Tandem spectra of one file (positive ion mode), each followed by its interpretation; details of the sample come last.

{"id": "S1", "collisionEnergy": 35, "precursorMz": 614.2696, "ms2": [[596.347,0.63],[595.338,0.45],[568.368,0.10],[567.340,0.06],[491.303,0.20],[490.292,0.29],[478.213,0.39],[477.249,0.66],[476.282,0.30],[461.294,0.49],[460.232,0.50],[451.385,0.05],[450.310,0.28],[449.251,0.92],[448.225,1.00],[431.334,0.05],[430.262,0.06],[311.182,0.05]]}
Formula candidates: C31H40N3O10+ (score 0.09, explains 69%). The spectrum may be mixed. Eluted at 3611 s.

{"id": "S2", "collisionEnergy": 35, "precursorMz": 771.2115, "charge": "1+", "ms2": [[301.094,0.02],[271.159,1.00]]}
Tentative composition C37H39O18+. This scan alone may not settle the call. Some main peaks are unassigned, so the spectrum may be mixed. Eluted at 3508 s.

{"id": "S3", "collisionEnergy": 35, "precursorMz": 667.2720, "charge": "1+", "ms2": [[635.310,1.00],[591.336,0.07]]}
Tentative composition C34H44NaO12+. Some main peaks are unassigned, so the spectrum may be mixed. Eluted at 3544 s.

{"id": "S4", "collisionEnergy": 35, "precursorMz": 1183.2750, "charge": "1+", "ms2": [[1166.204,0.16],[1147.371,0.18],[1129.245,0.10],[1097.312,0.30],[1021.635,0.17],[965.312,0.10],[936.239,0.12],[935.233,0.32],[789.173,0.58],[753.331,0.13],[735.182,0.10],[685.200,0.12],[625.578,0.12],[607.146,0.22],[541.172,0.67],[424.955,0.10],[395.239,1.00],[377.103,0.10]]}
Tentative composition C52H56NaO30+. Eluted at 3395 s.
Peaks:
  m/z 377.103 C22H17O6+
  m/z 395.239 C20H36NaO6+

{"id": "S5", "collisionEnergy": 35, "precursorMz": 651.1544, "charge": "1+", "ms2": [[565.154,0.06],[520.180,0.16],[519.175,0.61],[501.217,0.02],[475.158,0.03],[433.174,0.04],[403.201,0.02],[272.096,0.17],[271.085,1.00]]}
Formula candidates: C21H37N2O17P2+ (score 0.10, explains 100%). Eluted at 3459 s.

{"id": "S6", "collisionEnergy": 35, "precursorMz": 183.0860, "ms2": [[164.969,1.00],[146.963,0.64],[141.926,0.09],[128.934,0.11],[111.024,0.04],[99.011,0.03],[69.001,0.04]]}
Tentative composition C6H15O6+. Some main peaks are unassigned, so the spectrum may be mixed. The spectrum may be mixed. Eluted at 3764 s.

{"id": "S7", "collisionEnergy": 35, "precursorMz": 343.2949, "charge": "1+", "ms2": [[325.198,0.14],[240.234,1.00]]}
Tentative composition C19H39N2O3+. Eluted at 3932 s.

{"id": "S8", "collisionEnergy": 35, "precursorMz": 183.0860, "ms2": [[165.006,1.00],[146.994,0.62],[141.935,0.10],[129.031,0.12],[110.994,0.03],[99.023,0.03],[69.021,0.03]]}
Tentative composition C6H15O6+. This scan alone may not settle the call. Some main peaks are unassigned, so the spectrum may be mixed. Eluted at 3563 s.

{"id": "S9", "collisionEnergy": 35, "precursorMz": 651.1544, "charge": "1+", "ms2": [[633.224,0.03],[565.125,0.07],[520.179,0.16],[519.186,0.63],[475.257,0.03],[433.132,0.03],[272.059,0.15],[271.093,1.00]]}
Composition C29H31O17+; not identified further. This scan alone may not settle the call. Some main peaks are unassigned, so the spectrum may be mixed. Eluted at 3725 s.

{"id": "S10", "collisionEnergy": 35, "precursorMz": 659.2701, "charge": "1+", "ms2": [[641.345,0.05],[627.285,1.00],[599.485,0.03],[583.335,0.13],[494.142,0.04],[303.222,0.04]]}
Formula candidates: C27H48O16P+ (score 0.19, explains 69%). Eluted at 3913 s.

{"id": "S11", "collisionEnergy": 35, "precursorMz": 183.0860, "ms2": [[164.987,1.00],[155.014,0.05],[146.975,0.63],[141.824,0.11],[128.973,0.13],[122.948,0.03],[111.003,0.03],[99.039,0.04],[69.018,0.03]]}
Tentative composition C6H15O6+. This scan alone may not settle the call. Some main peaks are unassigned, so the spectrum may be mixed. The spectrum may be mixed. Eluted at 3493 s.

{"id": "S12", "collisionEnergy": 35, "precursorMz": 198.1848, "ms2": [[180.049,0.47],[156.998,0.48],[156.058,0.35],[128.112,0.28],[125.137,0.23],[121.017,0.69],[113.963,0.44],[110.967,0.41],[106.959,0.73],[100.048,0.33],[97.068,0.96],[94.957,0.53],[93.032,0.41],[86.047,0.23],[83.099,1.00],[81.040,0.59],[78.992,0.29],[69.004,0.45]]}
Unassigned. Eluted at 3673 s.

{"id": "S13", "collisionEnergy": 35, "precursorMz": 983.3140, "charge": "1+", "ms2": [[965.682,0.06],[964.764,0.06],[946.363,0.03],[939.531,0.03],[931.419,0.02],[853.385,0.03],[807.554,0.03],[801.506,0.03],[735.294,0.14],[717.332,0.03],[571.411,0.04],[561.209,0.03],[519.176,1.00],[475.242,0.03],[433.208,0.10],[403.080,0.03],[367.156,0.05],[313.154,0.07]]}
Tentative composition C46H56NaO22+. Eluted at 3588 s.
Peaks:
  m/z 367.156 C22H23O5+
  m/z 433.208 C20H33O10+

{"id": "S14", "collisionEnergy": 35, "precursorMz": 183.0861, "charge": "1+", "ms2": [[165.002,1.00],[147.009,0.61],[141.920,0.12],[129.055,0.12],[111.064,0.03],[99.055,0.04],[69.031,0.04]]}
Tentative composition C6H15O6+. This scan alone may not settle the call. Some main peaks are unassigned, so the spectrum may be mixed. Eluted at 3526 s.

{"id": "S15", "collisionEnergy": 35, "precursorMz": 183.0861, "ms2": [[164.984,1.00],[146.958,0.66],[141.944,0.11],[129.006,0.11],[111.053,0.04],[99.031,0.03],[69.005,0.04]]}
Likely inorganic or metal-containing ion. This scan alone may not settle the call. Eluted at 3422 s.

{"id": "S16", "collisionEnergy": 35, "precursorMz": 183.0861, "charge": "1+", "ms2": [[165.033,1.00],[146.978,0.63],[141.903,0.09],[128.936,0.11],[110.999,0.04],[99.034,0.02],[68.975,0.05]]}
Tentative composition C6H15O6+. Some main peaks are unassigned, so the spectrum may be mixed. The spectrum may be mixed. Eluted at 3802 s.

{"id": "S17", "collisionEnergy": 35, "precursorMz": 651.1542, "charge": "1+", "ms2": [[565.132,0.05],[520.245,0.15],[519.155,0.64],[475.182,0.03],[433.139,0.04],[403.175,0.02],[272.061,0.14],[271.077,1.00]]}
Composition C29H31O17+; not identified further. This scan alone may not settle the call. Eluted at 3567 s.

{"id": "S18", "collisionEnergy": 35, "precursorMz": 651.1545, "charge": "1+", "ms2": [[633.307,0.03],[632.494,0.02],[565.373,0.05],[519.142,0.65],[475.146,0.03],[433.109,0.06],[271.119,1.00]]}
Formula candidates: C23H32N4O16P+ (score 0.14, explains 76%). Eluted at 3770 s.

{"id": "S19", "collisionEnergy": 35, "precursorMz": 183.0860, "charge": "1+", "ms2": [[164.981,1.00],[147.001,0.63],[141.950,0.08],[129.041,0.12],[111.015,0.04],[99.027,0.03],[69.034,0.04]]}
Tentative composition C6H15O6+. Some main peaks are unassigned, so the spectrum may be mixed. The spectrum may be mixed. Eluted at 3837 s.

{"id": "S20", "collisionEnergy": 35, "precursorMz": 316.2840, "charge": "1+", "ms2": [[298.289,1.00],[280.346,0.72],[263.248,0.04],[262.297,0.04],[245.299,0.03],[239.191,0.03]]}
Tentative composition C18H38NO3+. This scan alone may not settle the call. Some main peaks are unassigned, so the spectrum may be mixed. Eluted at 3875 s.

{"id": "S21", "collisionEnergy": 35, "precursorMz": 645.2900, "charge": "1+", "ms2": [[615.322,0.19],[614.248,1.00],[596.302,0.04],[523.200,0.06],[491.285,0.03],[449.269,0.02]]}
Precursor loses CH5N to 614.248. Eluted at 3599 s.

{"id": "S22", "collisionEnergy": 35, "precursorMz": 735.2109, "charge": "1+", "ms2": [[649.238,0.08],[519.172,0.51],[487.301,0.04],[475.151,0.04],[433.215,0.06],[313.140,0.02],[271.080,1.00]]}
Formula candidates: C30H43N2O15S2+ (score 0.12, explains 97%). Eluted at 3510 s.

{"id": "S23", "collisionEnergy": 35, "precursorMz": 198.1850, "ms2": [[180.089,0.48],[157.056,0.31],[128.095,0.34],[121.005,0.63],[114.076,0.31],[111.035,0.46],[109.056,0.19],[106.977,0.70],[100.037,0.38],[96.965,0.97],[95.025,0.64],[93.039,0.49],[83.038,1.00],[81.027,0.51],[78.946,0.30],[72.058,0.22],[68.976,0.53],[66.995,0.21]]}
Tentative composition C12H24NO+. Some main peaks are unassigned, so the spectrum may be mixed. Eluted at 3940 s.

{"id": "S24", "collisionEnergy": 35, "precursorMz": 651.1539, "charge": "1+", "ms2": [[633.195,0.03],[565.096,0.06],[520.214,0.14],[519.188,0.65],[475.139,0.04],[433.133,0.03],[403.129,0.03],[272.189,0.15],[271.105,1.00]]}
Composition C29H31O17+; not identified further. This scan alone may not settle the call. Eluted at 3654 s.

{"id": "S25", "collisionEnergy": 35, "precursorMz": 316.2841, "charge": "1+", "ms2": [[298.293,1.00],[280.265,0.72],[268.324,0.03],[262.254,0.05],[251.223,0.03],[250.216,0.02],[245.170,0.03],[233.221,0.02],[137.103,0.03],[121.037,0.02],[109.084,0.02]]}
Tentative composition C18H38NO3+. Some main peaks are unassigned, so the spectrum may be mixed. Eluted at 3832 s.

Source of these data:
Listed for the study as a whole: Petroselinum crispum, blank sample
MS platform: LTQ-FT (Thermo Fisher Scientific)
Run details: cultivar: Paramount; organism: Petroselinum crispum; treatment: cultivation shelf grown; tissue: shoot
Project: LC-MS analysis of parsley
Accession: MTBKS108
